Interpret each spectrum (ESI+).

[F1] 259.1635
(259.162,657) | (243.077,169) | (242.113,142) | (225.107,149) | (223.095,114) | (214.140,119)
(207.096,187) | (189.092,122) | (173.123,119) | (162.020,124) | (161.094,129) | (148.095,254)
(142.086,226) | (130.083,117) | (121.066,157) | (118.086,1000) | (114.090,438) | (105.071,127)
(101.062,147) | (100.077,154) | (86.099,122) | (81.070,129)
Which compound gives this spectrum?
Ion C12H23N2O4+, likely [M+H]+ of C12H22N2O4; structure open. RT = 133 s

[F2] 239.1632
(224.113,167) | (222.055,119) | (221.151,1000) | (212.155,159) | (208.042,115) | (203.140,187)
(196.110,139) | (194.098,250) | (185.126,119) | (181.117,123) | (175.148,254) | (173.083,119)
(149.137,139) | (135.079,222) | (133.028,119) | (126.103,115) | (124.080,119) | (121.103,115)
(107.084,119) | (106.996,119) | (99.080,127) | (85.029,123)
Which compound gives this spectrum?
Composition C14H23O3+; not identified further. RT = 163 s

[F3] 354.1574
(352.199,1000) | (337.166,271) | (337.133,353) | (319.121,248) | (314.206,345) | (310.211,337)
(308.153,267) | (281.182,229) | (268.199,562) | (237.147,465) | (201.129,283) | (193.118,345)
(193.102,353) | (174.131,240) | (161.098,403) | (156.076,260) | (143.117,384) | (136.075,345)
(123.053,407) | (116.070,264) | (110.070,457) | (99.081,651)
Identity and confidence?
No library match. No formula scored well. Precursor loses NH3 to 337.133, H2O + NH3 to 319.121, CH2O2 to 308.153. Small ions: 116.070 C5H10NO2+, 99.081 C6H11O+. RT = 138 s

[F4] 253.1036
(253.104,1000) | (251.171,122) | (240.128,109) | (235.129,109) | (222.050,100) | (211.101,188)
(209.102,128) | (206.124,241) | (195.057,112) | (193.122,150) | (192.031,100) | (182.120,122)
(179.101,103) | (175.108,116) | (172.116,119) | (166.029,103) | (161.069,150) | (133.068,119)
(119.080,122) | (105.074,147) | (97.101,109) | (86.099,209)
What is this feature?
Ion formula probably C11H18NaO5+. This ion alone may not settle the call. Some main peaks are unassigned, so the spectrum may be mixed. RT = 165 s

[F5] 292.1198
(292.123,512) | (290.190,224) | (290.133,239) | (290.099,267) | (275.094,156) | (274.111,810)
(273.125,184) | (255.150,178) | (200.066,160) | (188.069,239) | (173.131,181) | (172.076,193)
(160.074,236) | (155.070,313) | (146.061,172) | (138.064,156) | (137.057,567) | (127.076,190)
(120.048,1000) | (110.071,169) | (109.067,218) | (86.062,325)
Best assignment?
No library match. No formula scored well. Precursor loses NH3 to 275.094, H2O to 274.111, C6H10O4 to 146.061. RT = 150 s

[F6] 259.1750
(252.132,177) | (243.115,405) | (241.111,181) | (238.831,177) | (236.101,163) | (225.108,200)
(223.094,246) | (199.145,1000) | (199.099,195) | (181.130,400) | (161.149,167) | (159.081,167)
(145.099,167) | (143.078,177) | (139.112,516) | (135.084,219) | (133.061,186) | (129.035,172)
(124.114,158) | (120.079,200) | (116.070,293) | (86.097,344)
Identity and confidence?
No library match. No formula scored well. Precursor loses C6H6 to 181.130. Small ions: 116.070 C5H10NO2+, 86.097 C5H12N+. RT = 163 s

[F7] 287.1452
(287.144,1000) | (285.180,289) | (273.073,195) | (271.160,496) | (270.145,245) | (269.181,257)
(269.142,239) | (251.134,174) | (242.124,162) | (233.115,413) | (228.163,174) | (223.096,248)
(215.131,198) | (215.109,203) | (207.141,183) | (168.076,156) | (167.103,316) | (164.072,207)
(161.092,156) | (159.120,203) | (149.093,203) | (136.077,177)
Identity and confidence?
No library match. No formula scored well. Precursor loses CH3NO to 242.124, 3 H2O to 233.115. RT = 172 s

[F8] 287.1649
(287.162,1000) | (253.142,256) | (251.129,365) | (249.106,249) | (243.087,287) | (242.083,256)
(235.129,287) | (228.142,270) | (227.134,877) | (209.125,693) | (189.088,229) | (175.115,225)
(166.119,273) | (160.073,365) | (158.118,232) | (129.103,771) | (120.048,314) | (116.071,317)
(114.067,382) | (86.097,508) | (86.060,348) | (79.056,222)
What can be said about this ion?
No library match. No formula scored well. Small ions: 129.103 C6H13N2O+, 86.097 C5H12N+, 86.060 C4H8NO+. RT = 144 s

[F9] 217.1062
(217.102,159) | (201.114,132) | (199.091,219) | (182.084,72) | (181.084,1000) "C10H13O3+" | (172.128,50)
(171.116,47) | (163.077,55) | (161.013,44) | (158.096,70) | (153.091,271) "C9H13O2+" | (144.100,50)
(143.067,64) | (139.073,116) | (135.078,128) | (129.100,95) | (119.087,143) | (116.070,44)
(111.080,46) "C7H11O+" | (107.083,52) | (101.104,45) | (86.097,98)
What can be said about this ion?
Ion C10H17O5+, likely [M+H]+ of C10H16O5; structure open. (p = 0.82). RT = 139 s

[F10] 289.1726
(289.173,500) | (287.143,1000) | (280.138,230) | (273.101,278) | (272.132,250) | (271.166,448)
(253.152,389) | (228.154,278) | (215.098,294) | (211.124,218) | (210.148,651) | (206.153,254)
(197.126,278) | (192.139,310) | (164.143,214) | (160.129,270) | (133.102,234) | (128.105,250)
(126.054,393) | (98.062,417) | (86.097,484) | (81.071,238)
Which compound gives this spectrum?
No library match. No formula scored well. Precursor loses 2 H2O to 253.152. Small ions: 164.143 C11H18N+, 86.097 C5H12N+, 81.071 C6H9+. RT = 171 s

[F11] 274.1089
(274.108,1000) "C12H20NO4S+ (precursor)" | (258.087,120) | (257.082,660) "C12H17O4S+" | (215.143,43) | (214.143,296) "C11H20NO3+" | (213.158,37)
(197.080,342) "C10H13O4+" | (179.068,180) | (168.136,126) "C10H18NO+" | (161.058,78) "C10H9O2+" | (160.107,248) | (151.074,264) "C9H11O2+"
(137.058,64) | (133.064,227) "C9H9O+" | (119.048,127) "C8H7O+" | (109.062,36) | (107.084,35) "C8H11+" | (105.070,140) "C8H9+"
(100.076,58) "C5H10NO+" | (93.069,55) "C7H9+" | (91.055,113) "C7H7+" | (86.099,60)
Best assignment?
Ion formula probably C12H20NO4S+. (p = 0.81). RT = 132 s

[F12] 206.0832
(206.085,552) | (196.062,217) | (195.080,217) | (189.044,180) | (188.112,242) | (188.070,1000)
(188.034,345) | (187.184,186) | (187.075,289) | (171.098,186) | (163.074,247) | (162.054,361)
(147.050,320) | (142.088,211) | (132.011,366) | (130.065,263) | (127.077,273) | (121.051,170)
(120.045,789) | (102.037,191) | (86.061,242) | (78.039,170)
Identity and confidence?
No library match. No formula scored well. Small ions: 130.065 C9H8N+, 86.061 C4H8NO+. RT = 125 s

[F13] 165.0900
(165.090,1000) "C10H13O2+ (precursor)" | (162.025,42) | (158.068,45) | (148.072,29) | (144.058,37) | (143.995,42)
(139.101,31) | (138.098,41) | (137.096,559) "C9H13O+" | (136.118,42) | (127.084,25) | (125.094,38)
(125.063,48) | (121.100,33) "C9H13+" | (121.083,55) | (119.085,27) "C9H11+" | (113.129,33) | (109.108,85)
(105.071,37) "C8H9+" | (95.051,149) | (79.056,44)
What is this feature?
Ion C10H13O2+, likely [M+H]+ of C10H12O2; structure open. (p = 0.89). RT = 147 s

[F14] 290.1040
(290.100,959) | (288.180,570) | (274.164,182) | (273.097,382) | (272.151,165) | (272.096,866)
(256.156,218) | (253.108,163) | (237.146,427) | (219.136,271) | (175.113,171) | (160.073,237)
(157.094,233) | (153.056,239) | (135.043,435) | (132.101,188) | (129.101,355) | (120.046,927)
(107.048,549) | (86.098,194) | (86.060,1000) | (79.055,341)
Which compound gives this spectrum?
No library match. Tentative formulas, best first: C12H20NO5S+ 0.26. Precursor loses H2O to 272.096. Small ions: 86.060 C4H8NO+. RT = 142 s

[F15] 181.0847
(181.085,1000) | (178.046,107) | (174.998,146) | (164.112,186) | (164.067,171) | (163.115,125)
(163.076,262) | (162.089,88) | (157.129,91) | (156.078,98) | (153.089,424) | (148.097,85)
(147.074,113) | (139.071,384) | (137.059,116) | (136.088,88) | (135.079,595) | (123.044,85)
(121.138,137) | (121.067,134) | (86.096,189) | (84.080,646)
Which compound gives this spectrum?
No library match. No formula scored well. Precursor loses CO to 153.089, CH2O2 to 135.079. RT = 140 s

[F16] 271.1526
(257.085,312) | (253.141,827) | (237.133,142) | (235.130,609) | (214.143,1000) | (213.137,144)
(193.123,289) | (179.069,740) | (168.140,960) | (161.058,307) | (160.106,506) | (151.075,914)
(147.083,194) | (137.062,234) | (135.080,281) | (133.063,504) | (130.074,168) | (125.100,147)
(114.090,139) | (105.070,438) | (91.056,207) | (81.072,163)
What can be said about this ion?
Ion C14H23O5+, likely [M+H]+ of C14H22O5; structure open. Some main peaks are unassigned, so the spectrum may be mixed. RT = 135 s

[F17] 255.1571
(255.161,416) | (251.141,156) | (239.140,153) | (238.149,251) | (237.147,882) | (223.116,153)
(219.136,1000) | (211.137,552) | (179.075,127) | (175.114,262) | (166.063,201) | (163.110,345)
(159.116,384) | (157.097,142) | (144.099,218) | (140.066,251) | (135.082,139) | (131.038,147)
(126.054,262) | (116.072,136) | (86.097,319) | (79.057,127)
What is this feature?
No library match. No formula scored well. Precursor loses H2O to 237.147, 2 H2O to 219.136. Small ions: 86.097 C5H12N+. RT = 143 s

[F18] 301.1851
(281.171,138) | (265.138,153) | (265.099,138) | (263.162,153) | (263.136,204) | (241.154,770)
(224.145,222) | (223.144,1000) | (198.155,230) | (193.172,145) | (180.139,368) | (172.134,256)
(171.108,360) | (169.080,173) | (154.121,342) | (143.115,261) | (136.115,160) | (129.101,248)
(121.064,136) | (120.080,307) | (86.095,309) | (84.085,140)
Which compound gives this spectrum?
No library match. No formula scored well. Small ions: 172.134 C9H18NO2+, 120.080 C8H10N+, 86.095 C5H12N+. RT = 169 s

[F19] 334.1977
(334.199,1000) "C14H28N3O6+ (precursor)" | (332.219,249) | (332.184,92) | (332.124,59) | (317.192,162) | (316.189,958)
(315.188,118) | (269.191,80) | (261.155,99) | (252.183,65) | (219.136,69) | (215.138,249) "C10H19N2O3+"
(202.124,90) | (201.122,447) "C9H17N2O3+" | (187.144,161) "C9H19N2O2+" | (186.129,132) | (185.126,78) | (174.131,59)
(173.128,869) "C8H17N2O2+" | (150.055,60) "C8H8NO2+" | (120.081,150) "C8H10N+" | (86.097,288) "C5H12N+"
What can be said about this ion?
Ion formula probably C14H28N3O6+. This ion alone may not settle the call. (p = 0.61). RT = 132 s

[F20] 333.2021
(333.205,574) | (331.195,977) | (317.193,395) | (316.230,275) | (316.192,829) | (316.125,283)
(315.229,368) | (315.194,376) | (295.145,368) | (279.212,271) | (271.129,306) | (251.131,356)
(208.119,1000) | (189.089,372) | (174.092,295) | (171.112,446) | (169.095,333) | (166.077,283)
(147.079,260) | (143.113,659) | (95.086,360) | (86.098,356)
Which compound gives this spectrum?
Ion formula probably C20H29O4+. A better scan would help confirm this. Some main peaks are unassigned, so the spectrum may be mixed. RT = 174 s

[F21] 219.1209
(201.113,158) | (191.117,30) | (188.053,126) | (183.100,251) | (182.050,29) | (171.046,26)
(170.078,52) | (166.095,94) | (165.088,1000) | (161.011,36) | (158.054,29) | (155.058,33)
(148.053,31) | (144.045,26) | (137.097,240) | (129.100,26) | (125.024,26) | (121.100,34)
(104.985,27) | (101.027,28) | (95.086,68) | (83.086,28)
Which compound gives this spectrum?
Ion C10H19O5+, likely [M+H]+ of C10H18O5; structure open. RT = 147 s

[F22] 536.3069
(534.318,39) | (534.259,129) | (533.288,43) | (464.234,38) | (357.657,42) | (332.179,55) "C14H26N3O6+"
(325.191,37) | (324.191,232) "C16H26N3O4+" | (307.158,60) "C11H23N4O6+" | (279.171,122) | (264.119,75) "C9H18N3O6+" | (214.126,139)
(213.122,1000) "C10H17N2O3+" | (212.109,61) | (211.106,298) "C10H15N2O3+" | (193.100,45) "C15H13+" | (183.112,69) "C9H15N2O2+" | (182.083,79)
(181.099,42) | (157.134,41) | (120.081,104) "C8H10N+" | (116.070,107) "C5H10NO2+"
Identity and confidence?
Ion formula probably C26H42N5O7+. A better scan would help confirm this. (p = 0.67). RT = 161 s

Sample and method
Sample origin: Mus musculus
Instrument: maXis
Time: 5 months
Strain: FVB
Method: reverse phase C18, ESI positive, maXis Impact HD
Material: feces
Antibiotics: none
Health: FVB, NASH driven HCC
Extract: ethanol-water (9:1)
Treatment: high-fat diet
Title: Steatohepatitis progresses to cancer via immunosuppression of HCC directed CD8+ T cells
